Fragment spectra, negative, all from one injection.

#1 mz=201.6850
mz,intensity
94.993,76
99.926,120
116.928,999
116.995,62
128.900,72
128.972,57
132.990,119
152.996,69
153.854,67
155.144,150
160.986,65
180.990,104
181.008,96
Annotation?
Likely inorganic or metal-containing ion. (p = 0.80) The spectrum may be mixed. Eluted at 8.0 min. CE 35.

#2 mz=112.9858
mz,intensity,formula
68.995,999,CF3- loss of CO2
112.985,31,C2F3O2- precursor
What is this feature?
[M-H]- of C2HF3O2, probably Trifluoroacetic acid, O=C(O)C(F)(F)F. Class: Carboxylic acids and derivatives. This scan alone may not settle the call. (p = 0.77). Eluted at 8.0 min. CE 35.
Possible structures for C2HF3O2 [M-H]- (probability): Trifluoroacetic acid, O=C(O)C(F)(F)F, p=0.77; none of these, p=0.23

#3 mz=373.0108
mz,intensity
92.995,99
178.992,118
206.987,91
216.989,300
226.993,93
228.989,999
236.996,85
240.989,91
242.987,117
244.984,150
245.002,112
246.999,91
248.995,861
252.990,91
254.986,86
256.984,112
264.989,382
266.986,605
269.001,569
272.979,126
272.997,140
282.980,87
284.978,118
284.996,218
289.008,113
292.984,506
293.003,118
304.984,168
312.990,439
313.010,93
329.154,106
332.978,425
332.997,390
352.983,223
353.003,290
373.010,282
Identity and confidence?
Likely metal adduct ion. (p = 0.61). Eluted at 8.0 min. CE 35.

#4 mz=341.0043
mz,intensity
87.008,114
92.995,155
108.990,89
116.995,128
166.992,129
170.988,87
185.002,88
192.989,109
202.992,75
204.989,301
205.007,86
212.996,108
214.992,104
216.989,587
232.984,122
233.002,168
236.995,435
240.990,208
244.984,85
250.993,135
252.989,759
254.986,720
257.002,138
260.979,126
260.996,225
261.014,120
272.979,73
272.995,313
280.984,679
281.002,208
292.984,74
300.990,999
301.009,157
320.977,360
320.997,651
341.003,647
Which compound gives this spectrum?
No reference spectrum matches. No confident formula. Losses from the precursor: HF to 320.997. Eluted at 8.0 min. CE 35.

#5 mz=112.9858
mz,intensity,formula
68.995,999,CF3- loss of CO2
112.985,34,C2F3O2- precursor
Annotation?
[M-H]- of C2HF3O2, probably Trifluoroacetic acid, O=C(O)C(F)(F)F. Class: Carboxylic acids and derivatives. This scan alone may not settle the call. (p = 0.77). Eluted at 8.1 min. CE 35.
Possible structures for C2HF3O2 [M-H]- (probability): Trifluoroacetic acid, O=C(O)C(F)(F)F, p=0.77; none of these, p=0.23

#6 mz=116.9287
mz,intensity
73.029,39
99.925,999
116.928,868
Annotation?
Likely inorganic or metal-containing ion. This scan alone may not settle the call. (p = 0.78). Eluted at 8.1 min. CE 35.

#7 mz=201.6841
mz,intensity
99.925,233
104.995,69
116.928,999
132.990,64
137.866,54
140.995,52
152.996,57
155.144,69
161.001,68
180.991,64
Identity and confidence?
Likely inorganic or metal-containing ion. (p = 0.80) The spectrum may be mixed. Eluted at 8.1 min. CE 35.

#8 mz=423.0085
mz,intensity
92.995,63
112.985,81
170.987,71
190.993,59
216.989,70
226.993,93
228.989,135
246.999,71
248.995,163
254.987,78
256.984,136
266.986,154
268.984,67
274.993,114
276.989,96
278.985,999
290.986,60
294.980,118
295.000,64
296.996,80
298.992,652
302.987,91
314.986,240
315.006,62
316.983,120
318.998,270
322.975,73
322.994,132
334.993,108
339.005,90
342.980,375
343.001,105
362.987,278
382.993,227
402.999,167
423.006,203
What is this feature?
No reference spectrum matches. No confident formula. Losses from the precursor: HF to 402.999, C2H4O2 to 362.987. Eluted at 8.1 min. CE 35.

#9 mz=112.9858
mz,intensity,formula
68.995,999,CF3- loss of CO2
112.985,33,C2F3O2- precursor
Identity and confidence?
[M-H]- of C2HF3O2, probably Trifluoroacetic acid, O=C(O)C(F)(F)F. Class: Carboxylic acids and derivatives. This scan alone may not settle the call. (p = 0.77). Eluted at 8.1 min. CE 35.
Possible structures for C2HF3O2 [M-H]- (probability): Trifluoroacetic acid, O=C(O)C(F)(F)F, p=0.77; none of these, p=0.23

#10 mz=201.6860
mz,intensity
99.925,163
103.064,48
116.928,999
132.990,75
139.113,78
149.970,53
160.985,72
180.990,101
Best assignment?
Likely inorganic or metal-containing ion. (p = 0.80). Eluted at 8.1 min. CE 35.

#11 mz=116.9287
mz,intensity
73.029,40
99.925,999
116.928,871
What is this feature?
Likely inorganic or metal-containing ion. This scan alone may not settle the call. (p = 0.78). Eluted at 8.1 min. CE 35.

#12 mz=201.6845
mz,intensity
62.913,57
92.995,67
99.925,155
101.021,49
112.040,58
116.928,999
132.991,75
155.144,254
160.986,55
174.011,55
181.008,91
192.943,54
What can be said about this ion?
Likely inorganic or metal-containing ion. (p = 0.80) The spectrum may be mixed. Eluted at 8.2 min. CE 35.

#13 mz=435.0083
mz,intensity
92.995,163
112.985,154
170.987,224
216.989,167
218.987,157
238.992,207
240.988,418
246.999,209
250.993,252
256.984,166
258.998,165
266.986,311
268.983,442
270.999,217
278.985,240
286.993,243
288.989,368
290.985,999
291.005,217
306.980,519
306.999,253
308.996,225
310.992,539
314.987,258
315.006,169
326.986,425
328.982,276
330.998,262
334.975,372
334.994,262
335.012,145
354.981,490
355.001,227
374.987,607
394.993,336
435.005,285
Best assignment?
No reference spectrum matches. No confident formula. Losses from the precursor: C2H4O2 to 374.987. The spectrum may be mixed. Eluted at 8.2 min. CE 35.

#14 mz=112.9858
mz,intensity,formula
68.995,999,CF3- loss of CO2
112.985,28,C2F3O2- precursor
What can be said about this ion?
[M-H]- of C2HF3O2, probably Trifluoroacetic acid, O=C(O)C(F)(F)F. Class: Carboxylic acids and derivatives. This scan alone may not settle the call. (p = 0.77). Eluted at 8.2 min. CE 35.
Possible structures for C2HF3O2 [M-H]- (probability): Trifluoroacetic acid, O=C(O)C(F)(F)F, p=0.77; none of these, p=0.23

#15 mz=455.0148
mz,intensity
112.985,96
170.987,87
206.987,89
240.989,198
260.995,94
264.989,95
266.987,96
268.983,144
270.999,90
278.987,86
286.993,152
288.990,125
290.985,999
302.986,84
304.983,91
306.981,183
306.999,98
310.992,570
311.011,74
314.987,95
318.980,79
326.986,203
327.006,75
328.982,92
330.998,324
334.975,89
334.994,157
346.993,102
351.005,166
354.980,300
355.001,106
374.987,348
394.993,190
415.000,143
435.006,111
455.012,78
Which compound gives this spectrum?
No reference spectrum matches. No confident formula. Losses from the precursor: HF to 435.006, C2H4O2 to 394.993. Eluted at 8.2 min. CE 35.

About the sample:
Species: Homo sapiens
Instrument: Thermo Orbitrap Fusion Lumos Tribrid
Preparation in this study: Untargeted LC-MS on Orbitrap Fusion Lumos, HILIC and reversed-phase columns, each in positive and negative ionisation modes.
Clinical group: leukemia
Method: reversed-phase negative mode
Material: pre-infusion CD19 CAR-T cells
Sample: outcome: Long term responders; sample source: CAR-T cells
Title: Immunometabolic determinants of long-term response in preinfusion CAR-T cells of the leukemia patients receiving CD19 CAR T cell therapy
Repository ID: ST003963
